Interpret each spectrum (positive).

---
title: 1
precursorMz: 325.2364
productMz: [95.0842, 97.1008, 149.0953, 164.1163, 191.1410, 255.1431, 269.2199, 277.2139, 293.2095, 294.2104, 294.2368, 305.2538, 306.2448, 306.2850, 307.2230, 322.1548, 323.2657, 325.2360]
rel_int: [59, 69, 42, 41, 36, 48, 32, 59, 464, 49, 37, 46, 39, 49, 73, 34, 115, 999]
ion: ["C7H11+", "C7H13+", "C10H13O+", null, null, null, null, "C18H29O2+ (loss of CH4O2)", "C18H29O3+ (loss of CH4O)", null, null, null, null, null, null, null, null, "C19H33O4+ (precursor)"]
-> Tentative composition C19H33O4+. (p = 0.84). RT = 6.5 min

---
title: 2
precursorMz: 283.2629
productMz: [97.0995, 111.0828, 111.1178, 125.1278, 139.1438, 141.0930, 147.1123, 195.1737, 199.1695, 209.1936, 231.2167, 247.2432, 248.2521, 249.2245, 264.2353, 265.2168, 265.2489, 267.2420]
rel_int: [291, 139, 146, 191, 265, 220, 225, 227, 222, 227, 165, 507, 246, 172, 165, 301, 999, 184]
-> The ion is C18H35O2+. Some main peaks are unassigned, so the spectrum may be mixed. RT = 6.6 min

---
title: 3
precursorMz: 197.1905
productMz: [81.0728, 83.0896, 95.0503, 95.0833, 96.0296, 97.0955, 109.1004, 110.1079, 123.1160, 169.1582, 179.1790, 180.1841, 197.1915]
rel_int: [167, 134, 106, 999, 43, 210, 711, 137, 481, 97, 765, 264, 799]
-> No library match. No formula scored well. Precursor loses H2O to 179.1790. RT = 6.6 min

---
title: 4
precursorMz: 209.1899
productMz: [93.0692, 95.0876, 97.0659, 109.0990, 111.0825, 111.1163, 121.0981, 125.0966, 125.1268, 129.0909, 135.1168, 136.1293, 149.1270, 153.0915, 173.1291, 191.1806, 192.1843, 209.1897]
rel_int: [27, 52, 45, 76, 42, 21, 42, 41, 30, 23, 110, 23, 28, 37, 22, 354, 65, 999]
ion: ["C7H9+", null, "C6H9O+", null, null, "C8H15+ (loss of C6H10O)", null, "C8H13O+ (loss of C6H12)", null, null, "C10H15+ (loss of C4H10O)", null, null, null, null, "C14H23+ (loss of H2O)", null, "C14H25O+ (precursor)"]
-> Likely formula C14H26O2 ([M+H-H2O]+, ion C14H25O+). This scan alone may not settle the call. (p = 0.78). RT = 6.6 min

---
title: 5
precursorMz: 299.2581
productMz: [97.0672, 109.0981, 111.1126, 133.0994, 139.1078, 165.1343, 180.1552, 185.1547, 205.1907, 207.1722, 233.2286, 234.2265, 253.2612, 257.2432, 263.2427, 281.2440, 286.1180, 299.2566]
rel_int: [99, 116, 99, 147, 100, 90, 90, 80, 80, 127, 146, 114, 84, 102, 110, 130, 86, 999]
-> The ion is C18H35O3+. RT = 6.6 min

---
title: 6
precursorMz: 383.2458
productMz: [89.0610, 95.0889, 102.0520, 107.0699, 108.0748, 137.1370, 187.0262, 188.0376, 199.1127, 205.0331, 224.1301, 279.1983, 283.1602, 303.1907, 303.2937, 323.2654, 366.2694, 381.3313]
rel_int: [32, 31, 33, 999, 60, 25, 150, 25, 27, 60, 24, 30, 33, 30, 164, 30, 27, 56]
ion: [null, null, null, "C4H11O3+", null, null, "C4H11O6S+", null, null, null, null, null, null, null, null, null, null, null]
-> [M+H]+ of C18H38O6S; a weak lead is 2-(2-tetradecoxyethoxy)ethyl hydrogen sulfate, CCCCCCCCCCCCCCOCCOCCOS(=O)(=O)O or something close to it. This scan alone may not settle the call. (p = 0.60). RT = 6.6 min.
Candidates for C18H38O6S [M+H]+, with the chance of each: 2-(2-tetradecoxyethoxy)ethyl hydrogen sulfate, CCCCCCCCCCCCCCOCCOCCOS(=O)(=O)O 60%; something else 40%

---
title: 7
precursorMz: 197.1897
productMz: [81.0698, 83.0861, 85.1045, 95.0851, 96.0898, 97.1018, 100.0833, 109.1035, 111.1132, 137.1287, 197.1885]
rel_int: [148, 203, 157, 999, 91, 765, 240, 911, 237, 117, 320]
ion: ["C6H9+", "C6H11+", null, "C7H11+", null, "C7H13+", null, null, null, null, "C13H25O+ (precursor)"]
-> The ion is C13H25O+. This scan alone may not settle the call. (p = 0.98). RT = 6.7 min

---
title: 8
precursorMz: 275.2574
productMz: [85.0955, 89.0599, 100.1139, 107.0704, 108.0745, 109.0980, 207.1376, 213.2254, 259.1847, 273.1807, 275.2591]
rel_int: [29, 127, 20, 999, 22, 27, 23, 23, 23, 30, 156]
ion: [null, null, null, "C4H11O3+", null, null, null, null, null, null, "C16H35O3+ (precursor)"]
-> Likely formula C16H34O3 ([M+H]+, ion C16H35O3+). Likely class: Organooxygen compounds. This scan alone may not settle the call. (p = 0.83). RT = 6.7 min.
Candidates for C16H34O3 [M+H]+, with the chance of each: 2-(2-dodecoxyethoxy)ethanol, CCCCCCCCCCCCOCCOCCO 37%; something else 63%

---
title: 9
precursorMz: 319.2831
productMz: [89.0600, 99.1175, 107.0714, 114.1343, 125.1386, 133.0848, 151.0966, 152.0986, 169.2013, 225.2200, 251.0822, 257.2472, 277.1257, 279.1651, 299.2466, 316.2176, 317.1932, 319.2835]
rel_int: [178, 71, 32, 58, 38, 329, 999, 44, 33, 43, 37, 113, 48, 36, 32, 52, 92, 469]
ion: [null, "C7H15+", null, null, null, null, "C6H15O4+", null, null, "C15H29O+ (loss of C3H10O3)", null, "C16H33O2+ (loss of C2H6O2)", null, null, null, null, null, "C18H39O4+ (precursor)"]
-> Likely formula C18H38O4 ([M+H]+, ion C18H39O4+). (p = 0.93). RT = 6.7 min.
Candidates for C18H38O4 [M+H]+, with the chance of each: Triethylene Glycol Monododecyl Ether, CCCCCCCCCCCCOCCOCCOCCO 30%; something else 70%

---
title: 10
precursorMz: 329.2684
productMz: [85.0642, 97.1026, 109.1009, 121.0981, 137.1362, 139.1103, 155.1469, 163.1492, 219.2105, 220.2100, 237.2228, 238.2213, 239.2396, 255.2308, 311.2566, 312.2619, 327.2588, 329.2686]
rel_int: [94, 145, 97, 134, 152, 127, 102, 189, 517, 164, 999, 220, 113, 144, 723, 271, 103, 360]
ion: ["C5H9O+", null, "C8H13+", null, null, "C9H15O+", null, "C12H19+", "C16H27+", null, "C16H29O+ (loss of C3H8O3)", null, null, "C16H31O2+ (loss of C3H6O2)", "C19H35O3+ (loss of H2O)", null, null, "C19H37O4+ (precursor)"]
-> Likely formula C19H36O4 ([M+H]+, ion C19H37O4+). This scan alone may not settle the call. (p = 0.82). RT = 6.8 min

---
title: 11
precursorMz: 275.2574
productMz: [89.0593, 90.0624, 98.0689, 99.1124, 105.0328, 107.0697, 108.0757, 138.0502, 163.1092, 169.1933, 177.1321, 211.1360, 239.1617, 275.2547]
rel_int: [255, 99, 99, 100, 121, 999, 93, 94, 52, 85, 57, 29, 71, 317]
ion: [null, null, null, null, null, "C4H11O3+", null, null, null, null, null, null, null, "C16H35O3+ (precursor)"]
-> [M+H]+ of C16H34O3; a weak lead is 2-(2-dodecoxyethoxy)ethanol, CCCCCCCCCCCCOCCOCCO or something close to it. This scan alone may not settle the call. (p = 0.62). RT = 6.8 min.
Candidates for C16H34O3 [M+H]+, with the chance of each: 2-(2-dodecoxyethoxy)ethanol, CCCCCCCCCCCCOCCOCCO 62%; something else 38%

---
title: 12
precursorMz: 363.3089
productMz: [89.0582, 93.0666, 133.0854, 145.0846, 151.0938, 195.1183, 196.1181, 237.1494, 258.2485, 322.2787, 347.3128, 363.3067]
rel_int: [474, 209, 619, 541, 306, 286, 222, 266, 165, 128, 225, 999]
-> [M+H]+ of C20H42O5; a weak lead is 3,6,9,12-Tetraoxatetracosan-1-ol, CCCCCCCCCCCCOCCOCCOCCOCCO or something close to it. RT = 6.8 min

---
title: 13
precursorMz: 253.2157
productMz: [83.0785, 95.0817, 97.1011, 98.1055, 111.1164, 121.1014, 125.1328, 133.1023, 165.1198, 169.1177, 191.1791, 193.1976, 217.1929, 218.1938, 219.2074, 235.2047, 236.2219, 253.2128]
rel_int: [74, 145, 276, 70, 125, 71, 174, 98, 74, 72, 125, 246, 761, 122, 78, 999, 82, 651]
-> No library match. Ranked ion formulas (unconfirmed): C16H29O2+ 0.94. If right, neutral C16H28O2, [M+H]+. Assuming C16H29O2+: peaks explained: 235.2047 C16H27O+, 217.1929 C16H25+, 191.1791 C14H23+, 125.1328 C9H17+, 121.1014 C9H13+, 111.1164 C8H15+, 97.1011 C7H13+. Precursor loses H2O to 235.2047. RT = 6.8 min

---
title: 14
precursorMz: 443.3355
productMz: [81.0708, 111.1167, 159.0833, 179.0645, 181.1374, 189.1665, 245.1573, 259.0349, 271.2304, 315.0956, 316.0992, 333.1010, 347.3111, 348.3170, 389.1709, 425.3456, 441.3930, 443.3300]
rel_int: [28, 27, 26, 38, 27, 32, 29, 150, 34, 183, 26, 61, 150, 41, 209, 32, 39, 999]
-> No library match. No formula scored well. By mass alone: 111.1167 C8H15+, 81.0708 C6H9+. RT = 6.8 min

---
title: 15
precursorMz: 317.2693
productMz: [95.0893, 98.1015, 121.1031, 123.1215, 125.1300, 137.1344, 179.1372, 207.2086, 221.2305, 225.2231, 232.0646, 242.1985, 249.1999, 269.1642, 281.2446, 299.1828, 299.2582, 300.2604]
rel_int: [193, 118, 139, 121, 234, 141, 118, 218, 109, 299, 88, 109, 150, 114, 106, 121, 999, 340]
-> Likely formula C18H36O4 ([M+H]+, ion C18H37O4+). Some main peaks are unassigned, so the spectrum may be mixed. RT = 6.8 min

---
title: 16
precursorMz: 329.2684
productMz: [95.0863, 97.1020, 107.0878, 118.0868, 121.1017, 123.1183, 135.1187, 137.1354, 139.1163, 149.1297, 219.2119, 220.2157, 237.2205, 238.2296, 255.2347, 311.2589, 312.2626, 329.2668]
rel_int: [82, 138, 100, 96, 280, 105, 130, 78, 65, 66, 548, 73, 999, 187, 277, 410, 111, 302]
ion: ["C7H11+", "C7H13+", null, null, "C9H13+", null, null, null, null, null, "C16H27+", null, "C16H29O+ (loss of C3H8O3)", null, null, "C19H35O3+ (loss of H2O)", null, "C19H37O4+ (precursor)"]
-> Likely the lipid MG 16:1 (C19H36O4, [M+H]+). (p = 0.77). RT = 6.8 min

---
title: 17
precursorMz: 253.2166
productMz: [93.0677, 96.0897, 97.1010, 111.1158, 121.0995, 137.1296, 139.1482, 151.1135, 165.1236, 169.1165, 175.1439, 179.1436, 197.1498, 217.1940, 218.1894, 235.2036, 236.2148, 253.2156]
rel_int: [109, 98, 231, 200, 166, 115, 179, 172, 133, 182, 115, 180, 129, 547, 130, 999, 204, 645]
ion: [null, null, "C7H13+", "C8H15+", null, null, "C10H19+", null, null, null, null, "C12H19O+ (loss of C4H10O)", null, "C16H25+ (loss of 2 H2O)", null, "C16H27O+ (loss of H2O)", null, "C16H29O2+ (precursor)"]
-> Likely formula C16H28O2 ([M+H]+, ion C16H29O2+). This scan alone may not settle the call. (p = 0.77). RT = 6.8 min

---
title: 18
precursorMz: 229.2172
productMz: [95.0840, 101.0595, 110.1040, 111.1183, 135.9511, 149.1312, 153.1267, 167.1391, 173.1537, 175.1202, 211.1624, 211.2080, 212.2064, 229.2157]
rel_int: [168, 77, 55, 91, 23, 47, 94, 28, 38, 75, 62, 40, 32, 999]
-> The ion is C14H29O2+. This scan alone may not settle the call. RT = 6.8 min

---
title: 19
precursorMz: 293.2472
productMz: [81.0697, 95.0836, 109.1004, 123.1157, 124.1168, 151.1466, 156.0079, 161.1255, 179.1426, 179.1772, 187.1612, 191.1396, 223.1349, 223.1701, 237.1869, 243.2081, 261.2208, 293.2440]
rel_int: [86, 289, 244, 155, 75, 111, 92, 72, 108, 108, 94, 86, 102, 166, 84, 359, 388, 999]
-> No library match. No formula scored well. Precursor loses CH4O to 261.2208. By mass alone: 81.0697 C6H9+. RT = 6.8 min

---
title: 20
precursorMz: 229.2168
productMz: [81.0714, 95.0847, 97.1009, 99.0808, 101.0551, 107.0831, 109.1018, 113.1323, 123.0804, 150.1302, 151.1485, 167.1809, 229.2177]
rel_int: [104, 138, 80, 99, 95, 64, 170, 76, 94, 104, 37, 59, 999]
ion: [null, "C7H11+", "C7H13+", "C6H11O+", null, null, "C8H13+", "C8H17+", null, null, "C11H19+ (loss of C3H10O2)", null, "C14H29O2+ (precursor)"]
-> Tentative composition C14H29O2+. (p = 0.81). RT = 6.8 min

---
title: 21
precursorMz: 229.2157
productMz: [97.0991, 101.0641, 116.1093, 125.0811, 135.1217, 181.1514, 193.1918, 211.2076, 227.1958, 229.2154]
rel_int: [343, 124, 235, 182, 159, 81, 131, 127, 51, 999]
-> Tentative composition C14H29O2+. RT = 6.8 min

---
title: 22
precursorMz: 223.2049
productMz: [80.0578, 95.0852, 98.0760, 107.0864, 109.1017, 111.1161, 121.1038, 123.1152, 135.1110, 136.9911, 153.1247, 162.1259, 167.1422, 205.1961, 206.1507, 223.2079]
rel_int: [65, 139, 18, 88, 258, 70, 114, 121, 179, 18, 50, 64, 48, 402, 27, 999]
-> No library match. No formula scored well. Precursor loses C4H8 to 167.1422. By mass alone: 111.1161 C8H15+, 109.1017 C8H13+, 107.0864 C8H11+, 95.0852 C7H11+. RT = 6.8 min

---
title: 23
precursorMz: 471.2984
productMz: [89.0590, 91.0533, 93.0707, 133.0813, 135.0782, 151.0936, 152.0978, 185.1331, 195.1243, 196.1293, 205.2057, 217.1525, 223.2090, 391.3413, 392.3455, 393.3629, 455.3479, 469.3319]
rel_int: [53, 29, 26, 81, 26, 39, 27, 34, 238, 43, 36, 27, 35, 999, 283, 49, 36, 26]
ion: ["C4H9O2+", null, null, null, null, null, null, null, null, null, null, null, null, "C22H47O5+ (loss of SO3)", null, null, null, null]
-> Tentative composition C22H47O8S+. This ion alone may not settle the call. (p = 0.78). RT = 6.9 min

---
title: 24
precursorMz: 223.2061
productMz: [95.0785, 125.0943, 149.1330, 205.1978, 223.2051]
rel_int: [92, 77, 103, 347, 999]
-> The ion is C15H27O+. This scan alone may not settle the call. RT = 6.9 min

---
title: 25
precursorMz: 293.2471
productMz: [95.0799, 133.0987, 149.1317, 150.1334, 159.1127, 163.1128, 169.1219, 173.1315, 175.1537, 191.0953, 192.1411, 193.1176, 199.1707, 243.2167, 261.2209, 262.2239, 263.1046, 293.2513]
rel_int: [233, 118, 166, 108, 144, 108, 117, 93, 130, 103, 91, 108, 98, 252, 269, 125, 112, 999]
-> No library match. No formula scored well. Precursor loses CH4O to 261.2209. RT = 6.9 min

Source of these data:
Sample origin: Homo sapiens
Mass spectrometer: maXis
Preparation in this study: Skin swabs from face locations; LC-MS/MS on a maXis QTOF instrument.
Time: day 14, 24 hours after use
Material: facial skin swab
Treatment: Colgate facial cleanser
Data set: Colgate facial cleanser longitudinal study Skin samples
